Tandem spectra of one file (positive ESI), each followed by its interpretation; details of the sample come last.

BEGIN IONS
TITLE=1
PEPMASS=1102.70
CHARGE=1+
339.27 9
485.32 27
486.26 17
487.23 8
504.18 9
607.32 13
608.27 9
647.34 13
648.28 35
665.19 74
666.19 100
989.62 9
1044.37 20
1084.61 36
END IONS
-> Ion formula probably C60H93N8O11+. What was isolated is the M+1 isotope of that ion. Retention time: 24.4 min. Energy setting: 35.

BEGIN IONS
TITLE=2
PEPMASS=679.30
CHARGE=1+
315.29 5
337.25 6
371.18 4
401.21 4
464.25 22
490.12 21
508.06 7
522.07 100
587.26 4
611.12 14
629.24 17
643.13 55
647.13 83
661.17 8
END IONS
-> Ion formula probably C35H43N4O10+. The call may need more than this one scan. Retention time: 25.0 min. Energy setting: 35.

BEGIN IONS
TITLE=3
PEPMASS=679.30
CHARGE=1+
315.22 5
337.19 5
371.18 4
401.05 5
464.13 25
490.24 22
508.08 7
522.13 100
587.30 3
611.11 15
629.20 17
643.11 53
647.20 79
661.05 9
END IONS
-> Ion formula probably C35H43N4O10+. The call may need more than this one scan. Retention time: 25.1 min. Energy setting: 35.

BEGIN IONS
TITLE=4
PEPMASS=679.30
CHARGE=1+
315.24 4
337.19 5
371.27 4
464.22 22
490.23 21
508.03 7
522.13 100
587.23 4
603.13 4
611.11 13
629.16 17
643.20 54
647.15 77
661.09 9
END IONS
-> Ion formula probably C35H43N4O10+. The call may need more than this one scan. Retention time: 25.1 min. Energy setting: 35.

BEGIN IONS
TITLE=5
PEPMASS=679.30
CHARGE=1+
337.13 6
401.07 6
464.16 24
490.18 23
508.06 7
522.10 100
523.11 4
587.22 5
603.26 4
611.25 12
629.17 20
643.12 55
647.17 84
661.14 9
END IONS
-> Ion formula probably C35H43N4O10+. The call may need more than this one scan. Retention time: 25.1 min. Energy setting: 35.

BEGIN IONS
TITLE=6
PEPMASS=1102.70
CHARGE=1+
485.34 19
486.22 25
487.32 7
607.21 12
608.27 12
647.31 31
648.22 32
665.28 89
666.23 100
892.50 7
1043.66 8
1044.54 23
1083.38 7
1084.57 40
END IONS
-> Ion formula probably C56H100N3O18+. The call may need more than this one scan. Retention time: 25.3 min. Energy setting: 35.

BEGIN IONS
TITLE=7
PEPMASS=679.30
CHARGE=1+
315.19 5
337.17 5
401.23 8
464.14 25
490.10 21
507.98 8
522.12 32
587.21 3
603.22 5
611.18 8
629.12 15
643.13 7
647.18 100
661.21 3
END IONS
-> Ion formula probably C35H43N4O10+. The call may need more than this one scan. Retention time: 25.5 min. Energy setting: 35.

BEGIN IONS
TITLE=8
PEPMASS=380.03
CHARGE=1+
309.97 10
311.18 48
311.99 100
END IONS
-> Likely inorganic or metal-containing ion. A better scan would help confirm this. Retention time: 25.5 min. Energy setting: 35.

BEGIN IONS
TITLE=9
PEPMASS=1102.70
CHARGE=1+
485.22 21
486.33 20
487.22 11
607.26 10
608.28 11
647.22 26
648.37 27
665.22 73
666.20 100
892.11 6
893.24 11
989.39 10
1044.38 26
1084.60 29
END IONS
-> [M+H]+ of C60H92N8O11; a weak lead is Aureobasidin A, CCC(C)C1NC(=O)C2CCCN2C(=O)C(Cc2ccccc2)N(C)C(=O)C(Cc2ccccc2)NC(=O)C(C(C)C)N(C)C(=O)C(C(C)CC)OC(=O)C(C(C)(C)O)N(C)C(=O)C(CC(C)C)NC(=O)C(C(C)C)N(C)C1=O or something close to it. What was isolated is the M+1 isotope of that ion. Retention time: 26.1 min. Energy setting: 35.

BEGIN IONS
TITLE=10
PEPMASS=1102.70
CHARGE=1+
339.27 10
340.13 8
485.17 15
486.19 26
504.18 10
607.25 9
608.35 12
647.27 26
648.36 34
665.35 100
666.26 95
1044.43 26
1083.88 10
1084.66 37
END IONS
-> [M+H]+ of C60H92N8O11; a weak lead is Aureobasidin A, CCC(C)C1NC(=O)C2CCCN2C(=O)C(Cc2ccccc2)N(C)C(=O)C(Cc2ccccc2)NC(=O)C(C(C)C)N(C)C(=O)C(C(C)CC)OC(=O)C(C(C)(C)O)N(C)C(=O)C(CC(C)C)NC(=O)C(C(C)C)N(C)C1=O or something close to it. What was isolated is the M+1 isotope of that ion. Retention time: 26.2 min. Energy setting: 35.

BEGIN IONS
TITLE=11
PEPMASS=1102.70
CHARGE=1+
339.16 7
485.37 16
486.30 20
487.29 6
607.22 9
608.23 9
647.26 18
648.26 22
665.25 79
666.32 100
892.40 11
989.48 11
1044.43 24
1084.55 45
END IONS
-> [M+H]+ of C60H92N8O11; a weak lead is Aureobasidin A, CCC(C)C1NC(=O)C2CCCN2C(=O)C(Cc2ccccc2)N(C)C(=O)C(Cc2ccccc2)NC(=O)C(C(C)C)N(C)C(=O)C(C(C)CC)OC(=O)C(C(C)(C)O)N(C)C(=O)C(CC(C)C)NC(=O)C(C(C)C)N(C)C1=O or something close to it. What was isolated is the M+1 isotope of that ion. Retention time: 26.2 min. Energy setting: 35.

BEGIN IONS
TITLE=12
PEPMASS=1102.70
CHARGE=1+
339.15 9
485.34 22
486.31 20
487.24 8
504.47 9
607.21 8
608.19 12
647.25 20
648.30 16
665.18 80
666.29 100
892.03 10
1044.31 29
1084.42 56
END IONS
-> [M+H]+ of C60H92N8O11; a weak lead is Aureobasidin A, CCC(C)C1NC(=O)C2CCCN2C(=O)C(Cc2ccccc2)N(C)C(=O)C(Cc2ccccc2)NC(=O)C(C(C)C)N(C)C(=O)C(C(C)CC)OC(=O)C(C(C)(C)O)N(C)C(=O)C(CC(C)C)NC(=O)C(C(C)C)N(C)C1=O or something close to it. What was isolated is the M+1 isotope of that ion. Retention time: 26.2 min. Energy setting: 35.

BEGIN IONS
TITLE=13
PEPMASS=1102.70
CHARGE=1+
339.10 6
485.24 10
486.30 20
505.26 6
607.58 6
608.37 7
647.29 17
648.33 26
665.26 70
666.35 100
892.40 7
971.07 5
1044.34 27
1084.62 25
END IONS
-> [M+H]+ of C60H92N8O11; a weak lead is Aureobasidin A, CCC(C)C1NC(=O)C2CCCN2C(=O)C(Cc2ccccc2)N(C)C(=O)C(Cc2ccccc2)NC(=O)C(C(C)C)N(C)C(=O)C(C(C)CC)OC(=O)C(C(C)(C)O)N(C)C(=O)C(CC(C)C)NC(=O)C(C(C)C)N(C)C1=O or something close to it. What was isolated is the M+1 isotope of that ion. Retention time: 26.3 min. Energy setting: 35.

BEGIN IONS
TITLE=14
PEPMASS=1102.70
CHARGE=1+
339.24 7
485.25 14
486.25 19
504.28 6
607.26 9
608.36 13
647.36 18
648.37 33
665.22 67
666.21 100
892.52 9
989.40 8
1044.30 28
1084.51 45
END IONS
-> [M+H]+ of C60H92N8O11; a weak lead is Aureobasidin A, CCC(C)C1NC(=O)C2CCCN2C(=O)C(Cc2ccccc2)N(C)C(=O)C(Cc2ccccc2)NC(=O)C(C(C)C)N(C)C(=O)C(C(C)CC)OC(=O)C(C(C)(C)O)N(C)C(=O)C(CC(C)C)NC(=O)C(C(C)C)N(C)C1=O or something close to it. What was isolated is the M+1 isotope of that ion. Retention time: 26.3 min. Energy setting: 35.

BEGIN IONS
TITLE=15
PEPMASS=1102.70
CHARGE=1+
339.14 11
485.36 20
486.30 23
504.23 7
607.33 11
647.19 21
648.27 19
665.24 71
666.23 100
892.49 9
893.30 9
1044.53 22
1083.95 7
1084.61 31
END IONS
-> [M+H]+ of C60H92N8O11; a weak lead is Aureobasidin A, CCC(C)C1NC(=O)C2CCCN2C(=O)C(Cc2ccccc2)N(C)C(=O)C(Cc2ccccc2)NC(=O)C(C(C)C)N(C)C(=O)C(C(C)CC)OC(=O)C(C(C)(C)O)N(C)C(=O)C(CC(C)C)NC(=O)C(C(C)C)N(C)C1=O or something close to it. What was isolated is the M+1 isotope of that ion. Retention time: 26.3 min. Energy setting: 35.

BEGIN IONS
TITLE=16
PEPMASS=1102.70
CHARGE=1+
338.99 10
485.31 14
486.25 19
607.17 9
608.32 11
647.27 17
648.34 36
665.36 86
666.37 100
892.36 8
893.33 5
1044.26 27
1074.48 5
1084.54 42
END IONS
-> [M+H]+ of C60H92N8O11; a weak lead is Aureobasidin A, CCC(C)C1NC(=O)C2CCCN2C(=O)C(Cc2ccccc2)N(C)C(=O)C(Cc2ccccc2)NC(=O)C(C(C)C)N(C)C(=O)C(C(C)CC)OC(=O)C(C(C)(C)O)N(C)C(=O)C(CC(C)C)NC(=O)C(C(C)C)N(C)C1=O or something close to it. What was isolated is the M+1 isotope of that ion. Retention time: 26.7 min. Energy setting: 35.

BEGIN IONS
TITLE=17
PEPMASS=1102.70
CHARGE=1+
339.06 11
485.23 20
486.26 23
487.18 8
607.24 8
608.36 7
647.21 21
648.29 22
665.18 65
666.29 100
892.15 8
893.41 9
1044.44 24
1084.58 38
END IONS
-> [M+H]+ of C60H92N8O11; a weak lead is Aureobasidin A, CCC(C)C1NC(=O)C2CCCN2C(=O)C(Cc2ccccc2)N(C)C(=O)C(Cc2ccccc2)NC(=O)C(C(C)C)N(C)C(=O)C(C(C)CC)OC(=O)C(C(C)(C)O)N(C)C(=O)C(CC(C)C)NC(=O)C(C(C)C)N(C)C1=O or something close to it. What was isolated is the M+1 isotope of that ion. Retention time: 26.7 min. Energy setting: 35.

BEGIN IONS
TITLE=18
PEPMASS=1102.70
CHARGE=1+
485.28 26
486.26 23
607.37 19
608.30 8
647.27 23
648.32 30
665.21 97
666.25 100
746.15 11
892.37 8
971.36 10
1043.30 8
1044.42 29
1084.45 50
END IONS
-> [M+H]+ of C60H92N8O11; a weak lead is Aureobasidin A, CCC(C)C1NC(=O)C2CCCN2C(=O)C(Cc2ccccc2)N(C)C(=O)C(Cc2ccccc2)NC(=O)C(C(C)C)N(C)C(=O)C(C(C)CC)OC(=O)C(C(C)(C)O)N(C)C(=O)C(CC(C)C)NC(=O)C(C(C)C)N(C)C1=O or something close to it. Class: Peptidomimetics. What was isolated is the M+1 isotope of that ion. Retention time: 26.8 min. Energy setting: 35.

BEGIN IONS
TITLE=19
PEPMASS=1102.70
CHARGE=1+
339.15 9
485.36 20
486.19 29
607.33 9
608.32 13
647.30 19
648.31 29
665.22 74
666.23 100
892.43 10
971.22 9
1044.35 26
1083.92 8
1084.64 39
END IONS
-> [M+H]+ of C60H92N8O11; a weak lead is Aureobasidin A, CCC(C)C1NC(=O)C2CCCN2C(=O)C(Cc2ccccc2)N(C)C(=O)C(Cc2ccccc2)NC(=O)C(C(C)C)N(C)C(=O)C(C(C)CC)OC(=O)C(C(C)(C)O)N(C)C(=O)C(CC(C)C)NC(=O)C(C(C)C)N(C)C1=O or something close to it. Class: Peptidomimetics. What was isolated is the M+1 isotope of that ion. Retention time: 26.8 min. Energy setting: 35.

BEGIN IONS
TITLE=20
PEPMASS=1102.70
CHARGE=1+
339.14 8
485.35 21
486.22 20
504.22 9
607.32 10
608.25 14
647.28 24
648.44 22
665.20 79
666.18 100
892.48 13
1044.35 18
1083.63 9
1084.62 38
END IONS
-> Ion formula probably C60H93N8O11+. What was isolated is the M+1 isotope of that ion. Retention time: 28.1 min. Energy setting: 35.

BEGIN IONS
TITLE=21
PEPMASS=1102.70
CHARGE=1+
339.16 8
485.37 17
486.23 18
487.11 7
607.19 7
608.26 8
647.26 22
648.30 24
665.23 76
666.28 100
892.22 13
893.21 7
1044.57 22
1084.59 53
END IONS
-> [M+H]+ of C60H92N8O11; a weak lead is Aureobasidin A, CCC(C)C1NC(=O)C2CCCN2C(=O)C(Cc2ccccc2)N(C)C(=O)C(Cc2ccccc2)NC(=O)C(C(C)C)N(C)C(=O)C(C(C)CC)OC(=O)C(C(C)(C)O)N(C)C(=O)C(CC(C)C)NC(=O)C(C(C)C)N(C)C1=O or something close to it. What was isolated is the M+1 isotope of that ion. Retention time: 28.2 min. Energy setting: 35.

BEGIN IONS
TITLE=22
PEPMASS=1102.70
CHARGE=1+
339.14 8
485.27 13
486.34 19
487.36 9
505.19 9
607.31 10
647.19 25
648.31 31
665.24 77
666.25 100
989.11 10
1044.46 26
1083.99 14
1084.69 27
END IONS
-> [M+H]+ of C60H92N8O11; a weak lead is Aureobasidin A, CCC(C)C1NC(=O)C2CCCN2C(=O)C(Cc2ccccc2)N(C)C(=O)C(Cc2ccccc2)NC(=O)C(C(C)C)N(C)C(=O)C(C(C)CC)OC(=O)C(C(C)(C)O)N(C)C(=O)C(CC(C)C)NC(=O)C(C(C)C)N(C)C1=O or something close to it. What was isolated is the M+1 isotope of that ion. Retention time: 28.2 min. Energy setting: 35.

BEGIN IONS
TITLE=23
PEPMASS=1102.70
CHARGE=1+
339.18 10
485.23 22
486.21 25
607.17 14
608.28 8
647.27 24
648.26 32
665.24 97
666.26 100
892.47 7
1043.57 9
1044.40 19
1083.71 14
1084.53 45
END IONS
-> [M+H]+ of C60H92N8O11; a weak lead is Aureobasidin A, CCC(C)C1NC(=O)C2CCCN2C(=O)C(Cc2ccccc2)N(C)C(=O)C(Cc2ccccc2)NC(=O)C(C(C)C)N(C)C(=O)C(C(C)CC)OC(=O)C(C(C)(C)O)N(C)C(=O)C(CC(C)C)NC(=O)C(C(C)C)N(C)C1=O or something close to it. What was isolated is the M+1 isotope of that ion. Retention time: 28.3 min. Energy setting: 35.

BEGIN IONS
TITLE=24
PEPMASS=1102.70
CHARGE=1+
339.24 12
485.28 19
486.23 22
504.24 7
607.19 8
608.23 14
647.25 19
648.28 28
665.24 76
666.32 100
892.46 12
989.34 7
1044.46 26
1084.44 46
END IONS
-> [M+H]+ of C60H92N8O11; a weak lead is Aureobasidin A, CCC(C)C1NC(=O)C2CCCN2C(=O)C(Cc2ccccc2)N(C)C(=O)C(Cc2ccccc2)NC(=O)C(C(C)C)N(C)C(=O)C(C(C)CC)OC(=O)C(C(C)(C)O)N(C)C(=O)C(CC(C)C)NC(=O)C(C(C)C)N(C)C1=O or something close to it. What was isolated is the M+1 isotope of that ion. Retention time: 30.2 min. Energy setting: 35.

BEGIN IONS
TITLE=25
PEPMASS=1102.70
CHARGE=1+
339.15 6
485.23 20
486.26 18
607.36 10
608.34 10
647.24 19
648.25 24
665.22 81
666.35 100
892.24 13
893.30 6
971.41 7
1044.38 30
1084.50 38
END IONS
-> [M+H]+ of C60H92N8O11; a weak lead is Aureobasidin A, CCC(C)C1NC(=O)C2CCCN2C(=O)C(Cc2ccccc2)N(C)C(=O)C(Cc2ccccc2)NC(=O)C(C(C)C)N(C)C(=O)C(C(C)CC)OC(=O)C(C(C)(C)O)N(C)C(=O)C(CC(C)C)NC(=O)C(C(C)C)N(C)C1=O or something close to it. What was isolated is the M+1 isotope of that ion. Retention time: 30.2 min. Energy setting: 35.

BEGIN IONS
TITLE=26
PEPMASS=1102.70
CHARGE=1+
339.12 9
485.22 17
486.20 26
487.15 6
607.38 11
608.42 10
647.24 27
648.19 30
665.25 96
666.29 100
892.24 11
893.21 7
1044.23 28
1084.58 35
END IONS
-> [M+H]+ of C60H92N8O11; a weak lead is Aureobasidin A, CCC(C)C1NC(=O)C2CCCN2C(=O)C(Cc2ccccc2)N(C)C(=O)C(Cc2ccccc2)NC(=O)C(C(C)C)N(C)C(=O)C(C(C)CC)OC(=O)C(C(C)(C)O)N(C)C(=O)C(CC(C)C)NC(=O)C(C(C)C)N(C)C1=O or something close to it. What was isolated is the M+1 isotope of that ion. Retention time: 30.2 min. Energy setting: 35.

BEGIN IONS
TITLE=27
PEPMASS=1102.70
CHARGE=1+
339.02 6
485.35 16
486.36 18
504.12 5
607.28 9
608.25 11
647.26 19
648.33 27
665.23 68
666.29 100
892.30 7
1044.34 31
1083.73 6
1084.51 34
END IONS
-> [M+H]+ of C60H92N8O11; a weak lead is Aureobasidin A, CCC(C)C1NC(=O)C2CCCN2C(=O)C(Cc2ccccc2)N(C)C(=O)C(Cc2ccccc2)NC(=O)C(C(C)C)N(C)C(=O)C(C(C)CC)OC(=O)C(C(C)(C)O)N(C)C(=O)C(CC(C)C)NC(=O)C(C(C)C)N(C)C1=O or something close to it. What was isolated is the M+1 isotope of that ion. Retention time: 30.3 min. Energy setting: 35.

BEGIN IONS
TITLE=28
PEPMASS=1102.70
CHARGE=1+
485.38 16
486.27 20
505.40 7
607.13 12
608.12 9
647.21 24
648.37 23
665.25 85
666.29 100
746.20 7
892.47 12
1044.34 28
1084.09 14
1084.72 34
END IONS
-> [M+H]+ of C60H92N8O11; a weak lead is Aureobasidin A, CCC(C)C1NC(=O)C2CCCN2C(=O)C(Cc2ccccc2)N(C)C(=O)C(Cc2ccccc2)NC(=O)C(C(C)C)N(C)C(=O)C(C(C)CC)OC(=O)C(C(C)(C)O)N(C)C(=O)C(CC(C)C)NC(=O)C(C(C)C)N(C)C1=O or something close to it. What was isolated is the M+1 isotope of that ion. Retention time: 30.3 min. Energy setting: 35.

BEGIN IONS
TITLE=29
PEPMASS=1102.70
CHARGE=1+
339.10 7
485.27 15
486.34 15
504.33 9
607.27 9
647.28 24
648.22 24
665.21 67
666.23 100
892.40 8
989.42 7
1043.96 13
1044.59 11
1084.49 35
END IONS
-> [M+H]+ of C60H92N8O11; a weak lead is Aureobasidin A, CCC(C)C1NC(=O)C2CCCN2C(=O)C(Cc2ccccc2)N(C)C(=O)C(Cc2ccccc2)NC(=O)C(C(C)C)N(C)C(=O)C(C(C)CC)OC(=O)C(C(C)(C)O)N(C)C(=O)C(CC(C)C)NC(=O)C(C(C)C)N(C)C1=O or something close to it. What was isolated is the M+1 isotope of that ion. Retention time: 30.3 min. Energy setting: 35.

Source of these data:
Organism listed for the study: Spinacia oleracea
Instrument: LTQ-FT (Thermo Fisher Scientific)
Run details: cultivar: Kanaji; tissue: leaf; treatment: normal film; organism: Spinacia oleracea
Repository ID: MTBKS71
